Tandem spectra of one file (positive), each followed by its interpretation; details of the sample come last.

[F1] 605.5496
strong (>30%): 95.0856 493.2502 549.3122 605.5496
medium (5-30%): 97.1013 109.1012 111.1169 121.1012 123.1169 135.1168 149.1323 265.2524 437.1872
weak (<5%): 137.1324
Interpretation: Ion formula probably C39H73O4+. Much of the strong signal is not assigned to this ion. Observed at 52.7 min.

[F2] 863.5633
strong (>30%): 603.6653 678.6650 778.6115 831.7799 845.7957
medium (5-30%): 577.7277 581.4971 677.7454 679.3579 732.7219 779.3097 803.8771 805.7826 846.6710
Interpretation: Ion formula probably C45H84O13P+. This ion alone may not settle the call. Much of the strong signal is not assigned to this ion. Observed at 49.9 min.

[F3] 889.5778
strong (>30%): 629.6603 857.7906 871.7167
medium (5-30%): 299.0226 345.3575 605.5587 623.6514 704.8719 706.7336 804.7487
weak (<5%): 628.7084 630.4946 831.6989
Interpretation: Likely the lipid PI 38:3 (C47H85O13P, [M+H]+). This scan alone may not settle the call. Confidence 0.83. Observed at 51.5 min.

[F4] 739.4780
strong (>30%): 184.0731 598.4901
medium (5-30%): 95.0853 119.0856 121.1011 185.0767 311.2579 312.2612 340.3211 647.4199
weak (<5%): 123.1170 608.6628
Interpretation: Fragments with one fitting formula: 121.1011 C9H13+, 119.0856 C9H11+, 95.0853 C7H11+. No confident formula. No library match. Observed at 50.5 min.

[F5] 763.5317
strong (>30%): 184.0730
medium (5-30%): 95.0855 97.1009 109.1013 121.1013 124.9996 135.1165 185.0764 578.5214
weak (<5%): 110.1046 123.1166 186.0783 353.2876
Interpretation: Likely the lipid PS 34:1 (C40H76NO10P, [M+H]+). What was isolated is the M+1 isotope of that ion. Confidence 0.86. Observed at 50.8 min.

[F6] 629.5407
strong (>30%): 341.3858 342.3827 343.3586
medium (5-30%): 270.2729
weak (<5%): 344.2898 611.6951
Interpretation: Ion formula probably C41H71O4+. What was isolated is the M+2 isotope of that ion. Observed at 50.1 min.

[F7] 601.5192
strong (>30%): 93.0699 [C7H9+] 95.0856 [C7H11+] 109.1012 [C8H13+] 121.1011 [C9H13+] 123.1168 [C9H15+] 135.1167 [C10H15+]
medium (5-30%): 91.0543 [C7H7+] 97.1012 [C7H13+] 107.0855 [C8H11+] 111.1169 [C8H15+] 133.1011 [C10H13+] 137.1324 [C10H17+] 149.1323 [C11H17+] 163.1481 [C12H19+]
Interpretation: Likely formula C39H70O5 ([M+H-H2O]+, ion C39H69O4+). Confidence 0.83. Observed at 54.5 min.

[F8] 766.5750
strong (>30%): 184.0376 [C4H11NO5P+] 625.6154
medium (5-30%): 623.6516 624.7861
weak (<5%): 626.3652
Interpretation: Ion formula probably C44H81NO7P+. Likely class: Glycerophospholipids. Confidence 0.74. Observed at 53.2 min.

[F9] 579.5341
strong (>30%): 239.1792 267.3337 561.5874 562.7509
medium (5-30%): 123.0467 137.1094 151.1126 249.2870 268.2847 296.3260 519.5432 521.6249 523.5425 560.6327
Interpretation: The ion is C37H71O4+. This scan alone may not settle the call. Observed at 52.4 min.

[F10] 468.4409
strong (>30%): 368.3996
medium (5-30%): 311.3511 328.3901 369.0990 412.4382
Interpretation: Ion formula probably C29H58NO3+. This scan alone may not settle the call. Confidence 0.83. Observed at 51.0 min.

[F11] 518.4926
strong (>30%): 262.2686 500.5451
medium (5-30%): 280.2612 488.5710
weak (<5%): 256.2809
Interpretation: The ion is C34H64NO2+. This scan alone may not settle the call. Much of the strong signal is not assigned to this ion. Observed at 53.2 min.

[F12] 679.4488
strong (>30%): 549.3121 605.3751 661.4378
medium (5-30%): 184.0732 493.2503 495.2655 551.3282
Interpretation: Losses from the precursor: H2O to 661.4378. Tentative formulas, best first: C44H59N2O4+, score 0.17. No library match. Observed at 49.8 min.

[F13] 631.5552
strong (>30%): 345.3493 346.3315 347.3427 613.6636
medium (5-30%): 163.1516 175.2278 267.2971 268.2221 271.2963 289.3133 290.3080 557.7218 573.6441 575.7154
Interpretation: No confident formula. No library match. Observed at 51.7 min.

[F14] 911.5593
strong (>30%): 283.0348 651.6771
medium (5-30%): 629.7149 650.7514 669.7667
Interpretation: Ion formula probably C49H84O13P+. This scan alone may not settle the call. Much of the strong signal is not assigned to this ion. Observed at 51.5 min.

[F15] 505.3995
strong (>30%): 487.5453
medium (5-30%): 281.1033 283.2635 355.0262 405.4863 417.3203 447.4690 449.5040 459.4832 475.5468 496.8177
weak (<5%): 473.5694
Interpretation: Ion formula probably C30H53N2O4+. This scan alone may not settle the call. Observed at 54.2 min.

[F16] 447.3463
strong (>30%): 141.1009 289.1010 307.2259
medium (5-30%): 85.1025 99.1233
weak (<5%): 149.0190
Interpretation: Ion formula probably C28H47O4+. This scan alone may not settle the call. Much of the strong signal is not assigned to this ion. Observed at 51.4 min.

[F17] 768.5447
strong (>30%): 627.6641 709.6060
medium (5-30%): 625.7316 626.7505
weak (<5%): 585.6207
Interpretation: Ion formula probably C43H77NO8P+. What was isolated is the M+2 isotope of that ion. Observed at 54.0 min.

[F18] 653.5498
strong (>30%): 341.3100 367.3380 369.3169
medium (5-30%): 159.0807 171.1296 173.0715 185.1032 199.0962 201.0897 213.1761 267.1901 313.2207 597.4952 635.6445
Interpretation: The ion is C43H73O4+. This scan alone may not settle the call. Observed at 50.6 min.

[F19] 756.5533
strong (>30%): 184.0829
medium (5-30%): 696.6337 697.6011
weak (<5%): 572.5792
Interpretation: Ion formula probably C42H79NO8P+. This scan alone may not settle the call. Observed at 52.1 min.

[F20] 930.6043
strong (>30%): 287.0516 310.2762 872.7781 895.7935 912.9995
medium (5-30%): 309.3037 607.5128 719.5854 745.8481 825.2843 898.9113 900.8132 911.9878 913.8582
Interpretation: Ion formula probably C49H89NO13P+. This ion alone may not settle the call. Much of the strong signal is not assigned to this ion. Observed at 50.6 min.

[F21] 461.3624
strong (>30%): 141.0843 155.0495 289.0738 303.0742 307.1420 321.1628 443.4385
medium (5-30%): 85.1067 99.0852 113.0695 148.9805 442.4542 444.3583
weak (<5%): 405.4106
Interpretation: The ion is C29H49O4+. This scan alone may not settle the call. Much of the strong signal is not assigned to this ion. Observed at 51.1 min.

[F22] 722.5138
strong (>30%): 359.3068 364.2991
medium (5-30%): 184.0376 [C4H11NO5P+] 185.0215 [C4H10O6P+] 362.3188 597.5967 598.5921 704.6211
Interpretation: The ion is C41H73NO7P+. Likely class: Glycerophospholipids. This scan alone may not settle the call. Confidence 0.90. Observed at 53.2 min.

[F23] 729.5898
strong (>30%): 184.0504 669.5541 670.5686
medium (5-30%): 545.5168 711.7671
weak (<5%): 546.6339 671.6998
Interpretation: Tentative formulas, best first: C41H82N2O6P+, score 0.15. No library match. Observed at 51.6 min.

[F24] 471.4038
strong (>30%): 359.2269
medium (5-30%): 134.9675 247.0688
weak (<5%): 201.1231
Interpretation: Ion formula probably C28H55O5+. This scan alone may not settle the call. Much of the strong signal is not assigned to this ion. Observed at 52.7 min.

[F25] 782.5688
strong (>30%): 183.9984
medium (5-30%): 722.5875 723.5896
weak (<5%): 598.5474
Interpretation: Ion formula probably C44H81NO8P+. This scan alone may not settle the call. Much of the strong signal is not assigned to this ion. Observed at 54.5 min.

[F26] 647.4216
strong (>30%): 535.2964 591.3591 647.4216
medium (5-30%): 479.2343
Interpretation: Losses from the precursor: C4H8 to 591.3591. Tentative formulas, best first: C30H63O14+, score 0.37. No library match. Observed at 50.7 min.

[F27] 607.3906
strong (>30%): 439.2032 [C26H32O4P+] 495.2653 [C30H40O4P+] 551.3282 [C34H48O4P+ loss of C4H8]
medium (5-30%): 95.0856 [C7H11+] 97.1012 [C7H13+] 109.1012 [C8H13+] 111.1169 [C8H15+] 121.1011 [C9H13+] 123.1168 [C9H15+] 135.1168 [C10H15+] 265.2521 [C18H33O+] 383.1404 [C22H24O4P+] 607.3902 [precursor]
weak (<5%): 266.2556
Interpretation: Likely formula C38H55O4P ([M+H]+, ion C38H56O4P+). Confidence 0.81. Observed at 53.8 min.
Ranked candidates for C38H55O4P [M+H]+: CC(C)(C)c1ccc(OP(=O)(Oc2ccc(C(C)(C)C)cc2C(C)(C)C)Oc2ccc(C(C)(C)C)cc2C(C)(C)C)cc1 (in silico), p=15%; (2-tert-butylphenyl) bis(2,4-ditert-butylphenyl) phosphate, CC(C)(C)c1ccc(OP(=O)(Oc2ccccc2C(C)(C)C)Oc2ccc(C(C)(C)C)cc2C(C)(C)C)c(C(C)(C)C)c1, p=6%; none of these, p=79%

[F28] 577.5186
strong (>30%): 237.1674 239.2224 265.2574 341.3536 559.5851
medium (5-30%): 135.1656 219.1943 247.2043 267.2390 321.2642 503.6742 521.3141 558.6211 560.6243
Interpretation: Ion formula probably C37H69O4+. Observed at 50.9 min.

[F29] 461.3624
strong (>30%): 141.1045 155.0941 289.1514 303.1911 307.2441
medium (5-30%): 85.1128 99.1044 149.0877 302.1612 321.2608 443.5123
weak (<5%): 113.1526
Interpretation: Ion formula probably C29H49O4+. This scan alone may not settle the call. Much of the strong signal is not assigned to this ion. Observed at 50.0 min.

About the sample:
Organism or sample type: Homo sapiens
Instrument: LTQ Orbitrap Velos
Sample: material: primary lung fibroblasts; method: lipidomics LC-MS/MS, HSST3 column, positive mode; time: 36 h; treatment: mock infection (control)
Dataset: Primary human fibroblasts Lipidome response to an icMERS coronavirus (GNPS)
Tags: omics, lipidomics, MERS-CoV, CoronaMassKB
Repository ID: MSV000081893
